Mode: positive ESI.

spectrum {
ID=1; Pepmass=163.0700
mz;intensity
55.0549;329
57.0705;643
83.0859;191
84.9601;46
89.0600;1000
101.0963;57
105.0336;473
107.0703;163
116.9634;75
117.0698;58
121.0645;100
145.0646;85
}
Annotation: Small ions: 107.0703 C4H11O3+, 89.0600 C4H9O2+. Possible markers: 89.0600 (polyethylene glycol unit). Elutes at 4.5 min.

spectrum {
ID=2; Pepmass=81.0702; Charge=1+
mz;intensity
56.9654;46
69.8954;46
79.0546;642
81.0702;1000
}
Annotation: Composition C6H9+; not identified further. This scan alone may not settle the call. Elutes at 4.5 min.

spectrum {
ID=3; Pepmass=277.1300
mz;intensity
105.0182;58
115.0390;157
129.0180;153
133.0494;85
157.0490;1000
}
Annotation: Small ions: 115.0390 C5H7O3+, 105.0182 C3H5O4+. Elutes at 4.4 min.

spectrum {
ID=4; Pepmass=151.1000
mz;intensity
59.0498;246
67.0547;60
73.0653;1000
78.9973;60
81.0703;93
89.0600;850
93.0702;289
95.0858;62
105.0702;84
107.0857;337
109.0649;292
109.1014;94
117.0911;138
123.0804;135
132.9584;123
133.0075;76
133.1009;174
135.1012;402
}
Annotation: Small ions: 109.1014 C8H13+, 109.0649 C7H9O+, 107.0857 C8H11+, 105.0702 C8H9+, 95.0858 C7H11+, 93.0702 C7H9+, 81.0703 C6H9+. Elutes at 4.6 min.

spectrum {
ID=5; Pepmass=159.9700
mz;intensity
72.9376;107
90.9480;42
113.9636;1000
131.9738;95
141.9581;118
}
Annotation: Reads as inorganic or metal-containing ion. Elutes at 4.5 min.

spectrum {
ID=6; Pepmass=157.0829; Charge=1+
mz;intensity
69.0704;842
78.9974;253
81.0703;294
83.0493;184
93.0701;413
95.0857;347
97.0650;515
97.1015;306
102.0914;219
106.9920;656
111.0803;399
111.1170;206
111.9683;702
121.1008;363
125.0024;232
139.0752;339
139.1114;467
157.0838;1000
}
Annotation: Best ion formula, uncertain: C6H14NaO3+. Another ion of the same compound would help confirm this. Much of the strong signal is not assigned to this ion. Elutes at 4.5 min.

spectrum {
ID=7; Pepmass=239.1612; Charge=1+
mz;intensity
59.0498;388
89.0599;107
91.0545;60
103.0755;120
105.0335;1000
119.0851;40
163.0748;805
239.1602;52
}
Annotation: Best ion formula, uncertain: C12H24NaO3+. Another ion of the same compound would help confirm this. Elutes at 4.5 min.

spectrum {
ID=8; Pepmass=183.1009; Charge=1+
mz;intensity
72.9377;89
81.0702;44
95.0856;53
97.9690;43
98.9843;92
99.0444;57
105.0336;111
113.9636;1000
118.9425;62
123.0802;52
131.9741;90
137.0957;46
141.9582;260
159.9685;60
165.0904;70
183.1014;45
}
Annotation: Composition C10H15O3+; not identified further. This scan alone may not settle the call. Much of the strong signal is not assigned to this ion. Elutes at 4.4 min.

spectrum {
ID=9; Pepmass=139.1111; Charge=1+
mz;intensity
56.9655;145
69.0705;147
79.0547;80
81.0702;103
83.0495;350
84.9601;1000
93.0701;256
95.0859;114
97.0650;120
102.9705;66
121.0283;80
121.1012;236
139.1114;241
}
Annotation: Composition C9H15O+; not identified further. Elutes at 4.4 min.
Peak assignments: 139.1114 = precursor; 121.1012 = C9H13+ (loss of H2O); 97.0650 = C6H9O+ (loss of C3H6); 95.0859 = C7H11+ (loss of C2H4O); 93.0701 = C7H9+ (loss of C2H6O); 83.0495 = C5H7O+ (loss of C4H8); 81.0702 = C6H9+ (loss of C3H6O); 79.0547 = C6H7+ (loss of C3H8O); 69.0705 = C5H9+ (loss of C4H6O)
Candidates for C9H14O [M+H]+, with the chance of each: Trans,cis-2,6-Nonadienal, CCC=CCCC=CC=O (0.14); 7-methyloct-6-en-1-yn-3-ol, C#CC(O)CCC=C(C)C (0.05); CC(C)C1C=CC(=O)CC1 (0.05); none of these (0.76)

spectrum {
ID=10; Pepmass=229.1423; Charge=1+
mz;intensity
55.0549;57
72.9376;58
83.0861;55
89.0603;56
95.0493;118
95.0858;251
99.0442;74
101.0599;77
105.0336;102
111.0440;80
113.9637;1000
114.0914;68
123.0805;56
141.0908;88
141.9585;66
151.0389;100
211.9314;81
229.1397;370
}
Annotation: Best ion formula, uncertain: C12H21O4+. Another ion of the same compound would help confirm this. Elutes at 4.4 min.

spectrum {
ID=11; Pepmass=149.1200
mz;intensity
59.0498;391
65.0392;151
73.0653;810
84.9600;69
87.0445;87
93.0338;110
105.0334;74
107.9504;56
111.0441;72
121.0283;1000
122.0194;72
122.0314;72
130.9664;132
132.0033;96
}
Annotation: Unknown. Elutes at 4.5 min.

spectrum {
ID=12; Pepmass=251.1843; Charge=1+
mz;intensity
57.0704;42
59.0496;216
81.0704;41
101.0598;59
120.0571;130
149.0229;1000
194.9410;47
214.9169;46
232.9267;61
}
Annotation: Small ions: 59.0496 C3H7O+. Elutes at 4.4 min.

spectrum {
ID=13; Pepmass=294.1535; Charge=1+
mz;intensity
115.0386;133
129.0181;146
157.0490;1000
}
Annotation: Likely Triethyl citrate, CCOC(=O)CC(O)(CC(=O)OCC)C(=O)OCC (C12H20O7, [M+NH4]+). Class: Carboxylic acids and derivatives. Elutes at 4.4 min.
Peak assignments: 157.0490 = C7H9O4+ (loss of C5H15NO3); 129.0181 = C5H5O4+ (loss of C7H19NO3); 115.0386 = C5H7O3+ (loss of C7H17NO4)
Candidates for C12H20O7 [M+NH4]+, with the chance of each: Triethyl citrate, CCOC(=O)CC(O)(CC(=O)OCC)C(=O)OCC (0.88); none of these (0.12)

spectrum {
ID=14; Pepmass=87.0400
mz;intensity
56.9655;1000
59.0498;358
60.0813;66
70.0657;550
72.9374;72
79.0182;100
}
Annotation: Not annotated. Elutes at 4.5 min.

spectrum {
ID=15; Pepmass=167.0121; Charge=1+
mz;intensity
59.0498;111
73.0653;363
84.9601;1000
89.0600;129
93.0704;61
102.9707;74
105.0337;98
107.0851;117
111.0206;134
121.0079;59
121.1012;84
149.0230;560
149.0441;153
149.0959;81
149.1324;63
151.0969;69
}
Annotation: Small ions: 59.0498 C3H7O+. Elutes at 4.4 min.

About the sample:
The study covers: Bacteria, Fungi
Acquired on: Q Exactive Plus
Material: building material coupon swab
Setting: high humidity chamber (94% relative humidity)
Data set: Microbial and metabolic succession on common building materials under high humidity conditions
Tags: metabolomics, built environment
